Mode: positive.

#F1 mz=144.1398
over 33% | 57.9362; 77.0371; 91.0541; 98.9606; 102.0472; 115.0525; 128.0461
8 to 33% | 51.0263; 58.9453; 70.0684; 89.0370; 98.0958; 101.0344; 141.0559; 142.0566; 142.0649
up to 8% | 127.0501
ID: No confident match or formula. Elutes at 37.5 min.

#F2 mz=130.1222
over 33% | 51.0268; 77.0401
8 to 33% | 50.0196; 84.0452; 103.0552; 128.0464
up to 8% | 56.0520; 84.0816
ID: Tentative composition C7H16NO+. This spectrum alone may not be enough to confirm it. Elutes at 38.1 min.

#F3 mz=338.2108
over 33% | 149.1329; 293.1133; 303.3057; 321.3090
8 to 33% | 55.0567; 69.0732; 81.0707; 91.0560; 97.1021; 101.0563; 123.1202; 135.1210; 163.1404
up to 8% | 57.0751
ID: Fragments with one fitting formula: 149.1329 C11H17+, 97.1021 C7H13+, 81.0707 C6H9+. Elutes at 37.5 min.

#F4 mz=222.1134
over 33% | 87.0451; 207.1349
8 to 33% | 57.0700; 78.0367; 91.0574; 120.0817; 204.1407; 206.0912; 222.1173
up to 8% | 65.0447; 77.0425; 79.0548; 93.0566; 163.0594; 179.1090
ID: Fragments with one fitting formula: 120.0817 C8H10N+, 87.0451 C4H7O2+, 79.0548 C6H7+, 57.0700 C4H9+. Elutes at 36.5 min.

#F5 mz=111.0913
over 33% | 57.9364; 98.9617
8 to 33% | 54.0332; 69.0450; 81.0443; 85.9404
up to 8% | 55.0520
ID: Tentative composition C6H11N2+. Some main peaks are unassigned, so the spectrum may be mixed. Elutes at 36.7 min.

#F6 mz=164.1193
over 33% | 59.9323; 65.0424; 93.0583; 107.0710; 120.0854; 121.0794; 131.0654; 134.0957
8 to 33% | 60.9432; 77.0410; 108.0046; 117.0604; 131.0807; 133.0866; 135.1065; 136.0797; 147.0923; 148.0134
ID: Losses from the precursor: NH3 to 147.0923. Elutes at 38.0 min.

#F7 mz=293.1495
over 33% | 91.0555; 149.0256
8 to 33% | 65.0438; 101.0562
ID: Tentative composition C15H21N2O4+. Estimated probability 0.51. Elutes at 36.8 min.
Fragment ions: 91.0555 = C7H7+

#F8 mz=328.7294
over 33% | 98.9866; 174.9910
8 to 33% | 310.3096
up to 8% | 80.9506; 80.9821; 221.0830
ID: Reads as inorganic or metal-containing ion. Estimated probability 0.80. Elutes at 37.7 min.

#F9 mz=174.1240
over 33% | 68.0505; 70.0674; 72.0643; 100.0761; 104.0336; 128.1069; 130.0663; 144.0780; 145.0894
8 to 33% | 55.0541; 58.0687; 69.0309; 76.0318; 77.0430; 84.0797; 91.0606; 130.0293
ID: Fragments with one fitting formula: 68.0505 C4H6N+, 55.0541 C4H7+. Elutes at 37.9 min.

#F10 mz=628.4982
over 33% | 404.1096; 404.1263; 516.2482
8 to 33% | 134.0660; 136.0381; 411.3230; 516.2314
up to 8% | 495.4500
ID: Tentative composition C32H70NO10+. This spectrum alone may not be enough to confirm it. Elutes at 37.7 min.

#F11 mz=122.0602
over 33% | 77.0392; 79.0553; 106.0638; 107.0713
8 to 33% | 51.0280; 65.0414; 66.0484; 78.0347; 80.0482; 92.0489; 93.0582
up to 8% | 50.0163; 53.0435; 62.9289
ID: Losses from the precursor: CH2O to 92.0489, HNCO to 79.0553, CH3NO to 77.0392. Fragments with one fitting formula: 79.0553 C6H7+, 78.0347 C5H4N+, 77.0392 C6H5+. Elutes at 37.2 min.

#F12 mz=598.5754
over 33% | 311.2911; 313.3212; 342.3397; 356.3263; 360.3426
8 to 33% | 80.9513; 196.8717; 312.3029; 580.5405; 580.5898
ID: Tentative composition C37H76NO4+. Elutes at 37.2 min.

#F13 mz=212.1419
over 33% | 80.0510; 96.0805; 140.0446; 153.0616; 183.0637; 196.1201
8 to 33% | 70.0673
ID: Fragments with one fitting formula: 96.0805 C6H10N+. Elutes at 37.8 min.

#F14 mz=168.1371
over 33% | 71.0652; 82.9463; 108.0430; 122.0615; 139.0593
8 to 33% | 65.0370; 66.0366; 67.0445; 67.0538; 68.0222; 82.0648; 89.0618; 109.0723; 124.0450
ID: Fragments with one fitting formula: 82.0648 C5H8N+. Elutes at 37.4 min.

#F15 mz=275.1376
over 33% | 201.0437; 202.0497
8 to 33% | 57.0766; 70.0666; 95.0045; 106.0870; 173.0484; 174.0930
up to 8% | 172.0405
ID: Candidate ion formulas, none certain: C15H19N2O3+ 0.52. If right, neutral C15H18N2O3, [M+H]+. If C15H19N2O3+: fragments: 202.0497 C11H8NO3+, 174.0930 C11H12NO+, 172.0405 C10H6NO2+, 106.0870 C4H12NO2+. Elutes at 36.5 min.

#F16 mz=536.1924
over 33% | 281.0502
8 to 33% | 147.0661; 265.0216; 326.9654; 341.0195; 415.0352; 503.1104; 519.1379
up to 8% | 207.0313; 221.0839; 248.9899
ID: Reads as siloxane background ion. Estimated probability 0.95. Elutes at 37.4 min.

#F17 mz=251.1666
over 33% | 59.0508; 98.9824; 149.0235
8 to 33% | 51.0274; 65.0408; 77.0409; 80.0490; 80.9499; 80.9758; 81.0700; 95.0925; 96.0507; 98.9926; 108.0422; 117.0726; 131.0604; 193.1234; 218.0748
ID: No confident match or formula. Elutes at 38.1 min.

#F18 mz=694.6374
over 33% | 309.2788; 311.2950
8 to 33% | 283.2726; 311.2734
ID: Tentatively CCCCCCCCC=CCCCCCCCC(=O)OCC[N+](C)(CCO)CCOC(=O)CCCCCCCCCCCCCCCCC or a related isomer (C43H84NO5, [M]+). Estimated probability 0.51. Elutes at 36.8 min.
Fragment ions: 309.2788 = C20H37O2+; 311.2734 = C23H35+; 311.2950 = C20H39O2+
Structure candidates for C43H84NO5 [M]+, most likely first: CCCCCCCCC=CCCCCCCCC(=O)OCC[N+](C)(CCO)CCOC(=O)CCCCCCCCCCCCCCCCC, p=0.29; other, p=0.71

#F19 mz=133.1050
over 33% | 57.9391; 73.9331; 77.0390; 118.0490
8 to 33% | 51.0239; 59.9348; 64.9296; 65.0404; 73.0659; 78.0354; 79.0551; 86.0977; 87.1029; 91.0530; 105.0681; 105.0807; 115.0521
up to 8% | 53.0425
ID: No confident match or formula. Elutes at 37.5 min.

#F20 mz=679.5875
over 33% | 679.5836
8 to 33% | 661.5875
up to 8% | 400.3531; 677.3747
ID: Tentative composition C42H79O6+. Elutes at 37.7 min.

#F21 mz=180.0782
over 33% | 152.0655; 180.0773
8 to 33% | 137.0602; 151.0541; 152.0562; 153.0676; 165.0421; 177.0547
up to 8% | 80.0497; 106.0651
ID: Fragments with one fitting formula: 106.0651 C7H8N+, 80.0497 C5H6N+. Elutes at 36.5 min.

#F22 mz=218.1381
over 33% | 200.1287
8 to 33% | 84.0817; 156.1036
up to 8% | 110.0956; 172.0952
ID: Tentative composition C10H20NO4+. This spectrum alone may not be enough to confirm it. Estimated probability 0.57. Elutes at 36.6 min.
Fragment ions: 84.0817 = C5H10N+; 110.0956 = C7H12N+; 200.1287 = C10H18NO3+ (loss of H2O)

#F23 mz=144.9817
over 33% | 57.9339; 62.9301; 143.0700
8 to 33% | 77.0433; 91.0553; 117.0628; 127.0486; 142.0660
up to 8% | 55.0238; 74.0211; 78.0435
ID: Unknown. Elutes at 37.4 min.

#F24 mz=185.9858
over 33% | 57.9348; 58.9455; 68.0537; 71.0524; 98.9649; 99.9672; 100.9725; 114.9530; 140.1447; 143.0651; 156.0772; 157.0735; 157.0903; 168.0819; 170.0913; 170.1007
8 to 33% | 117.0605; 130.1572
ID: No annotation. Elutes at 38.1 min.

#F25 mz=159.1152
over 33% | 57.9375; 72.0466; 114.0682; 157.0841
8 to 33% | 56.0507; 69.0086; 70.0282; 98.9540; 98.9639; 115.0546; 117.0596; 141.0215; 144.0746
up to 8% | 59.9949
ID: Fragments with one fitting formula: 115.0546 C9H7+, 56.0507 C3H6N+. Elutes at 38.2 min.

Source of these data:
Source given for the study: vinegar
Instrument: Agilent 5977B,  TripleTOF5600
Material: commercial vinegar
Title: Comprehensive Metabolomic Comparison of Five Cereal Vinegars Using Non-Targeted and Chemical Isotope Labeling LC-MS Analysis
